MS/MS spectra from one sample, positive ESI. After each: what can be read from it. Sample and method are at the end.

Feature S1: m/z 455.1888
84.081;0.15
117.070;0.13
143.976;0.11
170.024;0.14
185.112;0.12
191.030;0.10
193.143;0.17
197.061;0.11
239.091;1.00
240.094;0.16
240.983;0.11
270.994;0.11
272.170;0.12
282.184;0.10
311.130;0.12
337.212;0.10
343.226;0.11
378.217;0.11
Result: Low-mass fragments fit 117.070 C9H9+, 84.081 C5H10N+. No confident formula. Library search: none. RT 209 s.

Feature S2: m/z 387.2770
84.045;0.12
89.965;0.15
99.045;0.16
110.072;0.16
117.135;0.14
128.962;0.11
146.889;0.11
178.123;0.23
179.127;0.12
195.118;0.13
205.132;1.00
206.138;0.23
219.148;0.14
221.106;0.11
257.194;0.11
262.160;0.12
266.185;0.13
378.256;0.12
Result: Low-mass fragments fit 84.045 C4H6NO+. No confident formula. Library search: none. RT 232 s.

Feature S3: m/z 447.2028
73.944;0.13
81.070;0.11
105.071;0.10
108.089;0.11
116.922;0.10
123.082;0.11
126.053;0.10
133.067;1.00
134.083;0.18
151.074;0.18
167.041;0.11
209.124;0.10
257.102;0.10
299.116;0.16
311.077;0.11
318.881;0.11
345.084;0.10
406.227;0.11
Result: Best ion formula, uncertain: C24H31O8+. A better scan would help confirm this. Some main peaks are unassigned, so the spectrum may be mixed. RT 322 s.

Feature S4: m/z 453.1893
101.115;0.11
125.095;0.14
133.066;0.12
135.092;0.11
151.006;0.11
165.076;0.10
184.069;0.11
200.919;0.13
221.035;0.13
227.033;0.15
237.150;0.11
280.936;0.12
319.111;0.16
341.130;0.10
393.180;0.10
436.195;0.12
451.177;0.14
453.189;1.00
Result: Best ion formula, uncertain: C24H30NaO7+. A better scan would help confirm this. RT 348 s.

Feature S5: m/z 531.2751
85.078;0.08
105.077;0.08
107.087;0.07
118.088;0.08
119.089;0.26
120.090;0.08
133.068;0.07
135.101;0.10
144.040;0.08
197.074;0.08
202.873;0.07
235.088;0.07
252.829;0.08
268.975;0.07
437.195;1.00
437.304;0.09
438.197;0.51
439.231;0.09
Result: Low-mass fragments fit 135.101 C6H15O3+, 118.088 C5H12NO2+. No confident formula. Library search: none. RT 367 s.

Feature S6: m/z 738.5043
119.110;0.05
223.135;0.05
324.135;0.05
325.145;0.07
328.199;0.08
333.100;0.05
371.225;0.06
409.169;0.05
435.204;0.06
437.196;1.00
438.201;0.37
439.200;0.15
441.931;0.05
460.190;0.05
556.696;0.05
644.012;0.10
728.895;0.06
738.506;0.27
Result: Best ion formula, uncertain: C41H73NO8P+. RT 370 s.
Assigned peaks: m/z 324.135 C16H23NO4P+; m/z 325.145 C20H21O4+; m/z 738.506 precursor

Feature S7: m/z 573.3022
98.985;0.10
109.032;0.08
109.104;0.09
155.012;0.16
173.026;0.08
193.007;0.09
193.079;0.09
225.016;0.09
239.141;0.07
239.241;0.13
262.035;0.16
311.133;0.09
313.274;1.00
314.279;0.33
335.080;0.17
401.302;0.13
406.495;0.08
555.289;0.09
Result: Probably LPI 16:0, C25H49O12P, as [M+H]+. RT 387 s.
Assigned peaks: m/z 98.985 H4O4P+; m/z 225.016 C6H10O7P+; m/z 311.133 C12H23O9+; m/z 313.274 C19H37O3+; m/z 555.289 C25H48O11P+ loss of H2O

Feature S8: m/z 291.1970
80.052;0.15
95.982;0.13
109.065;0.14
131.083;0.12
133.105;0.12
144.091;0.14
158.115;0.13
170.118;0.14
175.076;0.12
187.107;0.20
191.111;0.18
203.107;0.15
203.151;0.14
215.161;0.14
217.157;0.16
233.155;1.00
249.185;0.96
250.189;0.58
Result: Best ion formula, uncertain: C18H27O3+. Some main peaks are unassigned, so the spectrum may be mixed. RT 399 s.

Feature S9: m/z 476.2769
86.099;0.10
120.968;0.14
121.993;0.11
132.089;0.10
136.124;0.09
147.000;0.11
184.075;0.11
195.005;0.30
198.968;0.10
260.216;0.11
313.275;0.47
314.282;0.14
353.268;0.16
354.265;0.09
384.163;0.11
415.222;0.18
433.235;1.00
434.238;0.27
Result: Probably LPE 16:0, C21H44NO7P, as [M+Na]+. RT 402 s.
Assigned peaks: m/z 120.968 C2H2O4P+; m/z 313.275 C19H37O3+; m/z 353.268 C19H38NaO4+; m/z 354.265 C20H36NO4+; m/z 415.222 C19H37NaO6P+ loss of C2H7NO; m/z 433.235 C19H39NaO7P+ loss of C2H5N

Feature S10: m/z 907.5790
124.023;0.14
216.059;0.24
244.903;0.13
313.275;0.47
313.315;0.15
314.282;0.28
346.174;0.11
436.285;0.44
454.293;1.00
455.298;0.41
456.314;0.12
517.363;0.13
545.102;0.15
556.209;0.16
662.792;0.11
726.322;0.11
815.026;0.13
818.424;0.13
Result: Best ion formula, uncertain: C42H89N2O14P2+. RT 402 s.
Assigned peaks: m/z 124.023 C2H6NO5+

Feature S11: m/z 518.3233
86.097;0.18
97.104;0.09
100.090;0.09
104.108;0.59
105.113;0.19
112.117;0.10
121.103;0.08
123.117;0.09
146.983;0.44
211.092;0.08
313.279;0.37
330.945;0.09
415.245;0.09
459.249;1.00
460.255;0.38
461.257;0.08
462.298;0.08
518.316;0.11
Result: Probably LPC 16:0, C24H50NO7P, as [M+Na]+. RT 403 s.
Assigned peaks: m/z 86.097 C5H12N+; m/z 104.108 C5H14NO+; m/z 123.117 C9H15+; m/z 146.983 C4H4O4P+; m/z 459.249 C21H41NaO7P+ loss of C3H9N; m/z 518.316 precursor

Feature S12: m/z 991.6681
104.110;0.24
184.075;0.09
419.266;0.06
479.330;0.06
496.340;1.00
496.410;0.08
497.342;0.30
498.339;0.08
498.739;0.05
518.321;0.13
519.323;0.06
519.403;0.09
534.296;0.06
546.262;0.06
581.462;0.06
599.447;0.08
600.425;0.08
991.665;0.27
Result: Tentatively the lipid LPC 16:0 (C24H50NO7P, [2M+H]+). This ion alone may not settle the call. RT 405 s.
Assigned peaks: m/z 184.075 C12H10NO+; m/z 546.262 C22H46NO10P2+; m/z 599.447 C29H63N2O10+; m/z 600.425 C29H63NO9P+; m/z 991.665 precursor

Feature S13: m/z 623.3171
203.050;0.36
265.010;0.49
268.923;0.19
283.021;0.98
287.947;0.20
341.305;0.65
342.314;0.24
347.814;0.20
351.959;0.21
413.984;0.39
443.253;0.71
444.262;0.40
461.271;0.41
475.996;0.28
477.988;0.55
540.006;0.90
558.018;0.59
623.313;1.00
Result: Tentatively the lipid LPI 18:0 (C27H53O12P, [M+Na]+). RT 423 s.
Assigned peaks: m/z 341.305 C21H41O3+; m/z 443.253 C21H41NaO6P+; m/z 623.313 precursor

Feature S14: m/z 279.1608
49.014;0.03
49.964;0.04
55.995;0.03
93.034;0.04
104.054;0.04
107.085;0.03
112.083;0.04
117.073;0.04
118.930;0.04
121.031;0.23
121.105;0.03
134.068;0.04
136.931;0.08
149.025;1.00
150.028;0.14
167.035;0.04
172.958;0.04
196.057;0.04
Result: C16H23O4+; most likely C16H22O4 as [M+H]+. No structure assigned. Some main peaks are unassigned, so the spectrum may be mixed. RT 441 s.

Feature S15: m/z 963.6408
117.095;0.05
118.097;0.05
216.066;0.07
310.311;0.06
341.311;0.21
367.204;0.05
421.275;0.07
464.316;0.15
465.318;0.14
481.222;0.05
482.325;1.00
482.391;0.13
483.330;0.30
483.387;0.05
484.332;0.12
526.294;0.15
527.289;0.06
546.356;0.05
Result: Composition C46H97N2O14P2+; not identified further. A better scan would help confirm this. RT 441 s.
Assigned peaks: m/z 216.066 C12H10NO3+; m/z 310.311 C20H40NO+

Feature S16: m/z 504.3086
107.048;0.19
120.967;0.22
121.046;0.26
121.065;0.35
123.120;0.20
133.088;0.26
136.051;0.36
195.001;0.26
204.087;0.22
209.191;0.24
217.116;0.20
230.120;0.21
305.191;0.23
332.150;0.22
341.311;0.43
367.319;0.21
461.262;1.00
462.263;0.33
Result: Tentatively the lipid LPE 18:0 (C23H48NO7P, [M+Na]+). RT 447 s.
Assigned peaks: m/z 120.967 C2H2O4P+; m/z 121.065 C8H9O+; m/z 209.191 C14H25O+; m/z 367.319 C21H44NaO3+; m/z 461.262 C21H43NaO7P+ loss of C2H5N

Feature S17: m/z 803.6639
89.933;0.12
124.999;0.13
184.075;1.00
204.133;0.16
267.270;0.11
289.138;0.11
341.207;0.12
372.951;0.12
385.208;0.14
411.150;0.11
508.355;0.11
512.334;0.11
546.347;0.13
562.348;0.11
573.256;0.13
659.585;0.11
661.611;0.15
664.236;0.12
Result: Best ion formula, uncertain: C45H92N2O7P+. RT 451 s.

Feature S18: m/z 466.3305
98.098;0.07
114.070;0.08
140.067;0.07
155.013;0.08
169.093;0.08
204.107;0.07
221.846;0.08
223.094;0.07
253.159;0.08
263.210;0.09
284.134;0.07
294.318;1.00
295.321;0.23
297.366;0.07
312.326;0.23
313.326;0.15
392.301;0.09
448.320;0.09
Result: Probably LPE O-18:1, C23H48NO6P, as [M+H]+. RT 456 s.
Assigned peaks: m/z 253.159 C18H21O+; m/z 294.318 C20H40N+; m/z 312.326 C20H42NO+; m/z 448.320 C23H47NO5P+ loss of H2O

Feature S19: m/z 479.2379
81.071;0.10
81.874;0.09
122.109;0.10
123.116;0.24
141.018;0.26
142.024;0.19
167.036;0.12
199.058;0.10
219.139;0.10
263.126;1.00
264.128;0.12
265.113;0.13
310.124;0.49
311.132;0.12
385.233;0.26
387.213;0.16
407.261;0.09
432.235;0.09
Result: C22H36N2NaO8+; most likely C22H36N2O8 as [M+Na]+. No structure assigned. A better scan would help confirm this. RT 463 s.
Assigned peaks: m/z 141.018 C6H5O4+; m/z 219.139 C14H19O2+; m/z 310.124 C13H21NNaO6+

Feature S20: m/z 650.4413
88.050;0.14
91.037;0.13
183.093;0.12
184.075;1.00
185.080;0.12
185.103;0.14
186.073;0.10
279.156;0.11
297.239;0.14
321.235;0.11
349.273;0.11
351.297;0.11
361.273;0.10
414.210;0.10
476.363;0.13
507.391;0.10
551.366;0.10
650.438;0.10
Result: Tentatively the lipid PC 25:1;O (C33H64NO9P, [M+H]+). RT 465 s.
Assigned peaks: m/z 184.075 C12H10NO+; m/z 349.273 C22H37O3+; m/z 551.366 C28H56O8P+ loss of C5H9NO; m/z 650.438 precursor

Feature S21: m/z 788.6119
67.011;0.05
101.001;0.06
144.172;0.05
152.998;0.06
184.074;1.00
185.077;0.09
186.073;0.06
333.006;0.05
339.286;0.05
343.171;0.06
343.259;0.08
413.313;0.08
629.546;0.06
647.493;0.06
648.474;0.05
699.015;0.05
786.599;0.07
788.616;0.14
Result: Probably PC 36:1, C44H86NO8P, as [M+H]+. RT 468 s.
Assigned peaks: m/z 101.001 H6O4P+; m/z 184.074 C5H15NO4P+; m/z 788.616 precursor

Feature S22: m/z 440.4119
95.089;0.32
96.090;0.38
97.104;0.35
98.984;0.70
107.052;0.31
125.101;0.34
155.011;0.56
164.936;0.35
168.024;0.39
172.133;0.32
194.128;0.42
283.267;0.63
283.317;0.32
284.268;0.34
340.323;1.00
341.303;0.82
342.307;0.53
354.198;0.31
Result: Best ion formula, uncertain: C27H54NO3+. A better scan would help confirm this. Some main peaks are unassigned, so the spectrum may be mixed. RT 477 s.

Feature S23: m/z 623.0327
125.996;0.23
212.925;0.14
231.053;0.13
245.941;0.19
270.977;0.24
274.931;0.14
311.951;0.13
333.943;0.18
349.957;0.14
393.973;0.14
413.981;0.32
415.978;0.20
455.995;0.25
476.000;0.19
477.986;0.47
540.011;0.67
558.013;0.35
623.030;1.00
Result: No confident formula. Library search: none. RT 487 s.

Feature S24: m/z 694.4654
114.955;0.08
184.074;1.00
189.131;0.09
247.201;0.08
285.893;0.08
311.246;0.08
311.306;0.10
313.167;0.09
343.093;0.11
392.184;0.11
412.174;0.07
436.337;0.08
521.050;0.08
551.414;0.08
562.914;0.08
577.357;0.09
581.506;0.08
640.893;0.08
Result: Tentatively the lipid PS 29:0 (C35H68NO10P, [M+H]+). RT 487 s.
Assigned peaks: m/z 184.074 C5H15NO4P+; m/z 343.093 C15H20O7P+; m/z 392.184 C17H31NO7P+; m/z 412.174 C16H31NO9P+

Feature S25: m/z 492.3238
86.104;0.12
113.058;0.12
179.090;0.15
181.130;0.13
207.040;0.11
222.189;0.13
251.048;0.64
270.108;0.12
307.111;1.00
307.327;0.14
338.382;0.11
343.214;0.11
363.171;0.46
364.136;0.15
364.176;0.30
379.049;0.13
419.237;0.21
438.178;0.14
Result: Best ion formula, uncertain: C30H42N3O3+. A better scan would help confirm this. RT 491 s.

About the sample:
Mass spectrometer: maXis
Run type: blank
Study: CF Strains ASM Media
Keywords: Cystic Fibrosis, isolates, pathogen
Repository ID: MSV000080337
